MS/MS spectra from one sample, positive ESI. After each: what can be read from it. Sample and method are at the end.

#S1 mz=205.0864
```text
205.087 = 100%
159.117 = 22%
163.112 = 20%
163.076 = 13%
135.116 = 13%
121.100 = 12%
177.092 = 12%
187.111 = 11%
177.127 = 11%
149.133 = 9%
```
Tentative composition C12H13O3+. A better scan would help confirm this. It comes off at 743 s.

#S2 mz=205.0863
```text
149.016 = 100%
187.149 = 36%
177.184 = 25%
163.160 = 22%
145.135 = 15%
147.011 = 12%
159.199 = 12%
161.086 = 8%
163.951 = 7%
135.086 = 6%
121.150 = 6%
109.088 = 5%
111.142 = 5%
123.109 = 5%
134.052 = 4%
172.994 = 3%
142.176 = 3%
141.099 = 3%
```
Tentative composition C12H13O3+. A better scan would help confirm this. Much of the strong signal is not assigned to this ion. It comes off at 761 s.

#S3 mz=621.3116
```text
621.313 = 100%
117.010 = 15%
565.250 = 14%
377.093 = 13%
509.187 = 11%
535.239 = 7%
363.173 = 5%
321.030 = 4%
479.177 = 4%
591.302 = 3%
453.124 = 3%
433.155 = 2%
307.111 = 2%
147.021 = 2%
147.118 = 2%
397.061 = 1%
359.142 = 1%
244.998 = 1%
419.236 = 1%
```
Likely formula C33H50O7P2 ([M+H]+, ion C33H51O7P2+). A better scan would help confirm this. It comes off at 770 s.
Peak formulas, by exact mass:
- 147.021: C5H8O3P+
- 147.118: C11H15+
- 244.998: C5H11O7P2+
- 321.030: C11H15O7P2+
- 359.142: C20H24O4P+
- 363.173: C20H28O4P+
- 377.093: C15H23O7P2+
- 397.061: C17H19O7P2+
- 433.155: C19H31O7P2+
- 453.124: C21H27O7P2+
- 479.177: C24H33O6P2+
- 509.187: C25H35O7P2+
- 535.239: C28H41O6P2+ loss of C5H10O
- 565.250: C29H43O7P2+ loss of C4H8
- 591.302: C32H49O6P2+ loss of CH2O
- 621.313: C33H51O7P2+ (precursor)
Chance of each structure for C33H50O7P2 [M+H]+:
- CC(C)(C)c1ccc(OP2OCC3(CO2)COP(=O)(Oc2ccc(C(C)(C)C)cc2C(C)(C)C)OC3)c(C(C)(C)C)c1: 0.29
- CC(C)(C)c1ccc(OP2(=O)OCC3(CO2)COP(=O)(c2ccc(C(C)(C)C)cc2C(C)(C)C)OC3)c(C(C)(C)C)c1 (in silico): 0.03
- something else: 0.68

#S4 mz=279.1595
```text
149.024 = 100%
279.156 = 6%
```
Likely formula C16H22O4 ([M+H]+, ion C16H23O4+). Class: Benzene and substituted derivatives. It comes off at 756 s.
Peak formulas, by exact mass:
- 149.024: C8H5O3+
- 279.156: C16H23O4+ (precursor)
Chance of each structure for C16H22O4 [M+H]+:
- Dibutyl phthalate, CCCCOC(=O)c1ccccc1C(=O)OCCCC: 0.30
- Octyl hydrogen phthalate, CCCCCCCCOC(=O)c1ccccc1C(=O)O: 0.05
- Diisobutyl phthalate, CC(C)COC(=O)c1ccccc1C(=O)OCC(C)C: 0.05
- something else: 0.60

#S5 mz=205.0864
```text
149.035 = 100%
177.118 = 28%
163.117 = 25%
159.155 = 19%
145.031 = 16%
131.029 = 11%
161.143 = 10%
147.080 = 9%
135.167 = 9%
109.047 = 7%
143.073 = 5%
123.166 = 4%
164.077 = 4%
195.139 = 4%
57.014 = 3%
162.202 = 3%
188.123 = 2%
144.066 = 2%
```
Ion formula C12H13O3+; adduct and structure open. A better scan would help confirm this. Much of the strong signal is not assigned to this ion. It comes off at 743 s.

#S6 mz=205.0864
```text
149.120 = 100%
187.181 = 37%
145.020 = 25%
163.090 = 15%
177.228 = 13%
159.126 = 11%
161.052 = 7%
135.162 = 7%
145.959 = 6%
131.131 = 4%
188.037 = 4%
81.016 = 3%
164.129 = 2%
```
Ion formula C12H13O3+; adduct and structure open. A better scan would help confirm this. Much of the strong signal is not assigned to this ion. It comes off at 752 s.

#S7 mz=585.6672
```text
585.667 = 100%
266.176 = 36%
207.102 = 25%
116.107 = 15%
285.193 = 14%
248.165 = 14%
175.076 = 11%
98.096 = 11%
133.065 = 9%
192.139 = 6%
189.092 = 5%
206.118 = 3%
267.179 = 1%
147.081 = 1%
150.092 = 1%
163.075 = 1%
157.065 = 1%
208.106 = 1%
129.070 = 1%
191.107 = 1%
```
Fragments with one fitting formula: 116.107 C6H14NO+, 98.096 C6H12N+. No formula scored well. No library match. It comes off at 752 s.

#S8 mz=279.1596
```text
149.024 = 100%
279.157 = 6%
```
Likely formula C16H22O4 ([M+H]+, ion C16H23O4+). Class: Benzene and substituted derivatives. A better scan would help confirm this. It comes off at 764 s.
Peak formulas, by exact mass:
- 149.024: C8H5O3+
- 279.157: C16H23O4+ (precursor)
Chance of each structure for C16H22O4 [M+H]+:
- Dibutyl phthalate, CCCCOC(=O)c1ccccc1C(=O)OCCCC: 0.27
- Diisobutyl phthalate, CC(C)COC(=O)c1ccccc1C(=O)OCC(C)C: 0.07
- Octyl hydrogen phthalate, CCCCCCCCOC(=O)c1ccccc1C(=O)O: 0.06
- something else: 0.60

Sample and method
Organism or sample type: Homo sapiens
Acquired on: LTQ Velos ETD
Clinical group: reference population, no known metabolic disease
Material: cerebrospinal fluid
Method: LC-MS/MS lipidomics, positive mode
Dataset: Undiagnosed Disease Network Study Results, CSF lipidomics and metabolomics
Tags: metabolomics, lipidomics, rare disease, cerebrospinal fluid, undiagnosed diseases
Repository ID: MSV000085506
